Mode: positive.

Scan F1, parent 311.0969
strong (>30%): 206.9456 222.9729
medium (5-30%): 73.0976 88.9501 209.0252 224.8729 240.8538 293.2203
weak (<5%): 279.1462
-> Reads as siloxane background ion. This scan alone may not settle the call. Retention 8.2 min.

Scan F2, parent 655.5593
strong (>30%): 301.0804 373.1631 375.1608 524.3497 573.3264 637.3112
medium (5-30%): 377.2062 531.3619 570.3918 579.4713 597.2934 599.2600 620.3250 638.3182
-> Tentative composition C38H75N2O6+. This scan alone may not settle the call. Retention 8.7 min.

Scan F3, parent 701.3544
strong (>30%): 245.0934 [C11H18O4P+] 401.2081 [C20H34O6P+]
medium (5-30%): 189.0309 [C7H10O4P+] 241.0623 [C11H14O4P+]
weak (<5%): 301.1559
-> Tentative composition C35H59O10P2+. Retention 8.5 min.

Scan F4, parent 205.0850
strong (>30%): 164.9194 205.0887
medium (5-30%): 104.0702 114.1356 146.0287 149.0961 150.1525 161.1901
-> Tentative composition C12H13O3+. This scan alone may not settle the call. Retention 9.6 min.

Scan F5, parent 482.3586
strong (>30%): 104.1067 [C5H14NO+] 482.3600 [C24H53NO6P+ precursor]
medium (5-30%): 184.0732 [C5H15NO4P+]
weak (<5%): 124.9997
-> Probably LPC O-16:0, C24H52NO6P, as [M+H]+. Retention 8.1 min.

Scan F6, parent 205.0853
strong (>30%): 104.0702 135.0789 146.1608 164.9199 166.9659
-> Tentative composition C12H13O3+. This scan alone may not settle the call. Retention 10.1 min.

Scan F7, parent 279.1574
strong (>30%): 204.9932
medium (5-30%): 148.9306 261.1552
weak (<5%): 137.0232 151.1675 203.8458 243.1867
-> Composition C16H23O4+; not identified further. This scan alone may not settle the call. Much of the strong signal is not assigned to this ion. Retention 9.1 min.

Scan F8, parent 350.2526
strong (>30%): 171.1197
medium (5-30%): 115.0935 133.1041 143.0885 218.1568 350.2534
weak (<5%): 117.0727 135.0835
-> Formula candidates: C18H40NOS2+, score 0.19. Retention 8.6 min.

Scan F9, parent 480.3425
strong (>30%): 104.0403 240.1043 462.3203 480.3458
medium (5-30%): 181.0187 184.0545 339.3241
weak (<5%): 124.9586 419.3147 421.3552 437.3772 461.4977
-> Composition C24H51NO6P+; not identified further. This scan alone may not settle the call. Retention 8.1 min.

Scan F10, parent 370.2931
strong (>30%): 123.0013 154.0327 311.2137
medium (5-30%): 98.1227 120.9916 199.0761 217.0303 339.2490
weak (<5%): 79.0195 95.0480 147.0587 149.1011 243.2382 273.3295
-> Tentative composition C21H40NO4+. Much of the strong signal is not assigned to this ion. Retention 9.1 min.

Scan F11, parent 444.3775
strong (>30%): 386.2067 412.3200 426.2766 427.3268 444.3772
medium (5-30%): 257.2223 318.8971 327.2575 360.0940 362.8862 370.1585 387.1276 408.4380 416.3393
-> Tentative composition C24H50N3O4+. This scan alone may not settle the call. Much of the strong signal is not assigned to this ion. Retention 9.6 min.

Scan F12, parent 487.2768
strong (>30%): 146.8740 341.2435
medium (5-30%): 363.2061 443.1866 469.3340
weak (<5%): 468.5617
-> Tentative composition C23H45NaO7P+. This scan alone may not settle the call. Retention 9.0 min.

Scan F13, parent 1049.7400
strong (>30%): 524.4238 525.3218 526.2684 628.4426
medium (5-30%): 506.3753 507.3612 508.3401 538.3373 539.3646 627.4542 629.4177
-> Tentative composition C52H109N2O14P2+. What was isolated is the M+2 isotope of that ion. Retention 9.0 min.

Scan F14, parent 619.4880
strong (>30%): 339.2499 [C18H36NaO4+] 619.4893 [C36H68NaO6+ precursor]
medium (5-30%): 337.2344 [C18H34NaO4+]
-> Tentative composition C36H68NaO6+. This scan alone may not settle the call. Retention 8.7 min.

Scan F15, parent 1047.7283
strong (>30%): 104.1067 [C5H14NO+] 184.0731 [C5H15NO4P+] 524.3708
medium (5-30%): 506.3603 525.3741
weak (<5%): 507.3630
-> Composition C52H109N2O14P2+; not identified further. Class: Glycerophospholipids. Retention 8.9 min.

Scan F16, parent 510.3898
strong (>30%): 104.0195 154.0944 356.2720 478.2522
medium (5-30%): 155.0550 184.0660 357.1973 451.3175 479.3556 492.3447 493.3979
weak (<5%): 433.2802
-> Tentative composition C26H57NO6P+. This scan alone may not settle the call. Retention 9.8 min.

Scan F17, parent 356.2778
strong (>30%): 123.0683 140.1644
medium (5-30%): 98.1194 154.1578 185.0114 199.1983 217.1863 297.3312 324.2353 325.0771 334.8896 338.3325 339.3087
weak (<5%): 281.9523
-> Tentative composition C20H38NO4+. Retention 9.4 min.

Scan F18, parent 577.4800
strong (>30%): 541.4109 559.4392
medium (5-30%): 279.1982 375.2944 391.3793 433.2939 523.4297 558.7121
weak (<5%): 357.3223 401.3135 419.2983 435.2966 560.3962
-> Composition C36H65O5+; not identified further. This scan alone may not settle the call. Much of the strong signal is not assigned to this ion. Retention 8.3 min.

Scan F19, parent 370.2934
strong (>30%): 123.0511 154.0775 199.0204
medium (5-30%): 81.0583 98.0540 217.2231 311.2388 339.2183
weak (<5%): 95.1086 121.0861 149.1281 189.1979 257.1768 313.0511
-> Tentative composition C21H40NO4+. This scan alone may not settle the call. Retention 9.9 min.

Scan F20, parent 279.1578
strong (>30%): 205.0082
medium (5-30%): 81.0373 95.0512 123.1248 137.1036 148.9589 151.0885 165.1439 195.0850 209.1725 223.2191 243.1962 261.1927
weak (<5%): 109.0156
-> Composition C16H23O4+; not identified further. This scan alone may not settle the call. Much of the strong signal is not assigned to this ion. Retention 8.5 min.

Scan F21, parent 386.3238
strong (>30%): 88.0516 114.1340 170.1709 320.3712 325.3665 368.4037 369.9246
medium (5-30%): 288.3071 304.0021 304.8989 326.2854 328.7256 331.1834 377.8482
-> Tentative composition C22H44NO4+. Much of the strong signal is not assigned to this ion. Retention 9.8 min.

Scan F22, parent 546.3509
strong (>30%): 146.9815 [C2H5NaO4P+] 341.3043 [C21H41O3+] 487.2788 [C23H45NaO7P+]
medium (5-30%): 546.3521 [C26H54NNaO7P+ precursor]
weak (<5%): 363.2863
-> Probably LPC 18:0, C26H54NO7P, as [M+Na]+. Retention 8.6 min.

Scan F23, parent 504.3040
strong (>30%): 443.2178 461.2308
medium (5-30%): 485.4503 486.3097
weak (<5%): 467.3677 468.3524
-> Tentative composition C23H48NNaO7P+. This scan alone may not settle the call. Much of the strong signal is not assigned to this ion. Retention 9.3 min.

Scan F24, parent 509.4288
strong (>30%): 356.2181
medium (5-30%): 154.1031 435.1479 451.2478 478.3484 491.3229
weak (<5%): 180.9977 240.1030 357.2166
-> Tentative composition C30H57N2O4+. This scan alone may not settle the call. Retention 9.5 min.

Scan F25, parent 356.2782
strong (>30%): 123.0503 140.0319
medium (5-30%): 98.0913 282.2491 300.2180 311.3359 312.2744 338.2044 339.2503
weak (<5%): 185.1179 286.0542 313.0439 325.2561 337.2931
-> Tentative composition C20H38NO4+. This scan alone may not settle the call. Much of the strong signal is not assigned to this ion. Retention 10.1 min.

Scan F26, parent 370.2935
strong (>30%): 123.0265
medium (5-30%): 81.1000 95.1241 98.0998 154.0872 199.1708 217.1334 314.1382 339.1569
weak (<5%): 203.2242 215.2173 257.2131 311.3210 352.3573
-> Tentative composition C21H40NO4+. This scan alone may not settle the call. Retention 8.5 min.

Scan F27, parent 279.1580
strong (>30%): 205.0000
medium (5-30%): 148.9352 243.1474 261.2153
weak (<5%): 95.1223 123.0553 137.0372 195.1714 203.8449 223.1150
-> Composition C16H23O4+; not identified further. This scan alone may not settle the call. Much of the strong signal is not assigned to this ion. Retention 10.1 min.

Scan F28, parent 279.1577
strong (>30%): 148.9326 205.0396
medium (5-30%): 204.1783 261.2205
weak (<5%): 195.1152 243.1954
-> Composition C16H23O4+; not identified further. This scan alone may not settle the call. Much of the strong signal is not assigned to this ion. Retention 9.8 min.

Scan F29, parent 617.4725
strong (>30%): 617.4731 [C36H66NaO6+ precursor]
medium (5-30%): 337.2343 [C18H34NaO4+] 339.2500 [C18H36NaO4+]
weak (<5%): 335.2190 [C18H32NaO4+]
-> Tentative composition C36H66NaO6+. Retention 8.4 min.

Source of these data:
Sample origin: Homo sapiens
MS platform: LTQ Velos ETD
This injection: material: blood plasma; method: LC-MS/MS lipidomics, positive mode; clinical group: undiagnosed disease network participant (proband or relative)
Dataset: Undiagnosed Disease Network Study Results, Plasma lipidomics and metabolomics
